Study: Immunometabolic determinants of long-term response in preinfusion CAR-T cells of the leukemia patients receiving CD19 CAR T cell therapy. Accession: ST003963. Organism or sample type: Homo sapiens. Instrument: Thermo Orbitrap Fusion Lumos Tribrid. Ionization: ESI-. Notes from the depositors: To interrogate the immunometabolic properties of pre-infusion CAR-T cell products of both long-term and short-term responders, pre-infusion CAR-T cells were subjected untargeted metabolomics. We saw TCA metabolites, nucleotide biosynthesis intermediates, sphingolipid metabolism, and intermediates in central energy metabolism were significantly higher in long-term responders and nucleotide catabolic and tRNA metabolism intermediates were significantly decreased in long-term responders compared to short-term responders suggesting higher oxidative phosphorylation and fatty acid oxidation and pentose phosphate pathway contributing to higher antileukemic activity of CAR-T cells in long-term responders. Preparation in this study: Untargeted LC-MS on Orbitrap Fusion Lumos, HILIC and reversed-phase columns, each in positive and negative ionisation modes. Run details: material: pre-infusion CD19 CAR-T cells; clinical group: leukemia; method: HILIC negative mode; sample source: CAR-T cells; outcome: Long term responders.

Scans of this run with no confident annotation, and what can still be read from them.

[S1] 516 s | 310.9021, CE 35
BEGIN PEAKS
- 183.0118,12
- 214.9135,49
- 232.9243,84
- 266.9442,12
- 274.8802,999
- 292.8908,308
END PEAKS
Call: Likely inorganic or metal-containing ion.

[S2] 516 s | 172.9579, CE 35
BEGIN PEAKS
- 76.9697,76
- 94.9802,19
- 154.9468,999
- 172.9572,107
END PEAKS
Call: Likely inorganic or metal-containing ion.

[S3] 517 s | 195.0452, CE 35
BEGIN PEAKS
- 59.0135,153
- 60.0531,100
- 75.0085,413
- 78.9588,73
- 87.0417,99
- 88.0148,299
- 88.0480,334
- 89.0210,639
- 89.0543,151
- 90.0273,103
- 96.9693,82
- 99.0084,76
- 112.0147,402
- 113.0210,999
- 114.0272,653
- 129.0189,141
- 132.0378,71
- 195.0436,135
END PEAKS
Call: Small ions: 75.0085 C2H3O3-, 59.0135 C2H3O2-.

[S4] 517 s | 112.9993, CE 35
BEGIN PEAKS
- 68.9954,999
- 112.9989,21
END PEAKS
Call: Best ion formula, uncertain: C3HN2O3-. A better scan would help confirm this. Much of the strong signal is not assigned to this ion. The spectrum may be mixed.

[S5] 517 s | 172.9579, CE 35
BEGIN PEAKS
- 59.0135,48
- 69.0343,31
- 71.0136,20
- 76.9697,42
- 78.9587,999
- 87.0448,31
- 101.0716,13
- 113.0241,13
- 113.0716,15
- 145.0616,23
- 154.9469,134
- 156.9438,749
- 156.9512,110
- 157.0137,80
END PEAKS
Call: Likely inorganic or metal-containing ion.

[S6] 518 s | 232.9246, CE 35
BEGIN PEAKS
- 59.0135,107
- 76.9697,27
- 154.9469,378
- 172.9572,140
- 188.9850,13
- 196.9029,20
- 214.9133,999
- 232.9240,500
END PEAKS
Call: Likely inorganic or metal-containing ion.

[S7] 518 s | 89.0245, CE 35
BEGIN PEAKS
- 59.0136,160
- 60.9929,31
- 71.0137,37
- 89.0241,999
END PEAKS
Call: C3H5O3-; most likely C3H6O3 as [M-H]-. No structure assigned.
Candidates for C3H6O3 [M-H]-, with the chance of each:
3-hydroxypropionic acid, O=C(O)CCO: 0.49
Dihydroxyacetone, O=C(CO)CO: 0.14
oxetane-2,2-diol, OC1(O)CCO1: 0.03
none of these: 0.34
Assigned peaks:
89.0241 precursor
71.0137 C3H3O2-
60.9929 CHO3-
59.0136 C2H3O2-

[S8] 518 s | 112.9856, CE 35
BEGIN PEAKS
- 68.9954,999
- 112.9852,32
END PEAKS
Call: Tentatively Trifluoroacetic acid, O=C(O)C(F)(F)F (C2HF3O2, [M-H]-). Likely class: Carboxylic acids and derivatives. A better scan would help confirm this.
Candidates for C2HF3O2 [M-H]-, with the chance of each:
Trifluoroacetic acid, O=C(O)C(F)(F)F: 0.55
2,2-difluoro-2-hydroxyacetyl fluoride, O=C(F)C(O)(F)F: 0.09
3,3,4-trifluorodioxetane, FC1OOC1(F)F: 0.03
none of these: 0.33
Assigned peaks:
112.9852 precursor
68.9954 CF3-

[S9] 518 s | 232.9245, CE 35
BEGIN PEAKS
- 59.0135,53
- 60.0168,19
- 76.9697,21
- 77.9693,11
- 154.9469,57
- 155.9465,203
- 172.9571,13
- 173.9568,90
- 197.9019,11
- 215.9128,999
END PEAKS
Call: Likely inorganic or metal-containing ion.

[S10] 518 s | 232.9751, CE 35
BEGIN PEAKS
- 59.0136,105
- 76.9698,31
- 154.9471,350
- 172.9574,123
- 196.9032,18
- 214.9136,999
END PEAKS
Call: Likely inorganic or metal-containing ion. The spectrum may be mixed.

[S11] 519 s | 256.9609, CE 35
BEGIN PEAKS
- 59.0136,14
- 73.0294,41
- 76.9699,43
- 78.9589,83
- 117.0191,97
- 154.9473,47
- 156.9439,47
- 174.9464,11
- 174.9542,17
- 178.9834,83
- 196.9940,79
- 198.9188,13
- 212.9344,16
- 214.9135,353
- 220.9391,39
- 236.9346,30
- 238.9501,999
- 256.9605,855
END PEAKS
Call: Likely inorganic or metal-containing ion.

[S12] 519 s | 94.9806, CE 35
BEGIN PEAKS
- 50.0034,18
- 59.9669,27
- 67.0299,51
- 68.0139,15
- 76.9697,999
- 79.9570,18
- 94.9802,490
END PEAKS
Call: Likely inorganic or metal-containing ion. A better scan would help confirm this.

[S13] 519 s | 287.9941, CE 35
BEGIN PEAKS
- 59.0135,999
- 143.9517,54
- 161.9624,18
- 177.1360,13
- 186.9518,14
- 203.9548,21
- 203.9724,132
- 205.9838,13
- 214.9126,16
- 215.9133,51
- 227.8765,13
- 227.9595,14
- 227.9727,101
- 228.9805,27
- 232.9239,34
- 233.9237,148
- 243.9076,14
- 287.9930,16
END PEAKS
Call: Neutral losses: C2H4O2 to 227.9727. Small ions: 59.0135 C2H3O2-. Formula candidates: C8H8N3O5P2- (54% of fragment height).

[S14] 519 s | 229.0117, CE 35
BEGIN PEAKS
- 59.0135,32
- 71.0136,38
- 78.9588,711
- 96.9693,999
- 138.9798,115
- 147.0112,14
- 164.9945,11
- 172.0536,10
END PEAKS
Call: Tentatively Ribose-5-phosphate, O=CC(O)C(O)C(O)COP(=O)(O)O (C5H11O8P, [M-H]-).
Candidates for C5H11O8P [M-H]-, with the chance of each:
Ribose-5-phosphate, O=CC(O)C(O)C(O)COP(=O)(O)O: 0.59
Ribose 5-phosphate, O=P(O)(O)OCC1OC(O)C(O)C1O: 0.08
none of these: 0.33
Assigned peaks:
138.9798 C2H4O5P-
96.9693 H2O4P-
78.9588 O3P-

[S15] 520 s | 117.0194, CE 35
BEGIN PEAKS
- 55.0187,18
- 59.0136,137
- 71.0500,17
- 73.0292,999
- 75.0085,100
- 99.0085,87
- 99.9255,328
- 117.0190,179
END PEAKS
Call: Tentatively Succinic acid, O=C(O)CCC(=O)O (C4H6O4, [M-H]-).
Candidates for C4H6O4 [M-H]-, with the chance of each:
Succinic acid, O=C(O)CCC(=O)O: 0.63
none of these: 0.37
Assigned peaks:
117.0190 precursor
99.0085 C4H3O3-
75.0085 C2H3O3-
73.0292 C3H5O2-
59.0136 C2H3O2-

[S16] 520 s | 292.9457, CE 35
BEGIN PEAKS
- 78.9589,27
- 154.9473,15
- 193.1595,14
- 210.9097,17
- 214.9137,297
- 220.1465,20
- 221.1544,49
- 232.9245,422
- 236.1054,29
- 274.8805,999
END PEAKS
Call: Likely inorganic or metal-containing ion. The spectrum may be mixed.

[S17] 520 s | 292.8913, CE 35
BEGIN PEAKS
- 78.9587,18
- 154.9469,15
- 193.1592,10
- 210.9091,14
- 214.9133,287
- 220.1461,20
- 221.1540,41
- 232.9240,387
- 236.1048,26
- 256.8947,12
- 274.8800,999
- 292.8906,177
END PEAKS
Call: Likely inorganic or metal-containing ion.

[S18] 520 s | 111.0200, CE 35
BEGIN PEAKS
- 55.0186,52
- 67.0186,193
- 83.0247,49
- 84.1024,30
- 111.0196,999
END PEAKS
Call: C4H3N2O2-; most likely C4H4N2O2 as [M-H]-. No structure assigned. The spectrum may be mixed.

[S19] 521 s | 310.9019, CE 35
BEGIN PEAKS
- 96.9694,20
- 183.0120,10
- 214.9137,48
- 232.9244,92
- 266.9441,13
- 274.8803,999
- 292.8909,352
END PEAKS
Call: Likely inorganic or metal-containing ion.

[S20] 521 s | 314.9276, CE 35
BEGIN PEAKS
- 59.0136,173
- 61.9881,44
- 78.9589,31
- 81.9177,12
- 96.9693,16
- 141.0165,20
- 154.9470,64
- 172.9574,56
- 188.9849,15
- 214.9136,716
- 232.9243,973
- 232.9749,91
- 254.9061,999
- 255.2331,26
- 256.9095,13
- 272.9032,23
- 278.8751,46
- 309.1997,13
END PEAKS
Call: Likely inorganic or metal-containing ion.

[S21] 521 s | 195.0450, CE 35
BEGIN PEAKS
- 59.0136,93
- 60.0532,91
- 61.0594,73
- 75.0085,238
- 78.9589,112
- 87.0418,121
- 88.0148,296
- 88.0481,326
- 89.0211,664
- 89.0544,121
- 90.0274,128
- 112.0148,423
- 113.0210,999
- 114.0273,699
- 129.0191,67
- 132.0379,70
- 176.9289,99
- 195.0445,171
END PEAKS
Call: Best ion formula, uncertain: C5H11N2O4S-. The call may need more than this one scan. Much of the strong signal is not assigned to this ion.

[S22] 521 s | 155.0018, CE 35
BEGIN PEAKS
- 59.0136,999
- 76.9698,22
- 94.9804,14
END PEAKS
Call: Best ion formula, uncertain: C3H7O5S-. The call may need more than this one scan.
Candidates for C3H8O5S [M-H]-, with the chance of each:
LLQ, O=S(=O)(O)CC(O)CO: 0.45
2,2-dihydroxypropane-1-sulfonic acid, CC(O)(O)CS(=O)(=O)O: 0.03
none of these: 0.52
Assigned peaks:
59.0136 C2H3O2-

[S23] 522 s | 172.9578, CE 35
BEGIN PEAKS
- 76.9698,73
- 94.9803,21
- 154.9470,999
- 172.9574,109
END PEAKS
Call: Likely inorganic or metal-containing ion.

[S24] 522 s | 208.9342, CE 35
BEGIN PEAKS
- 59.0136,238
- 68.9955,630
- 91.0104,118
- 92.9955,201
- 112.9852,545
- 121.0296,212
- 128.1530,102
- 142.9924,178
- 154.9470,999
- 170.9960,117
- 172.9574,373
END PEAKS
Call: Neutral losses: HCl to 172.9574.

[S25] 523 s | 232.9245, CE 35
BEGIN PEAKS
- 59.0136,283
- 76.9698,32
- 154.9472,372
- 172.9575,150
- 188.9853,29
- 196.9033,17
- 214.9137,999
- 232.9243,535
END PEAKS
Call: Likely inorganic or metal-containing ion.
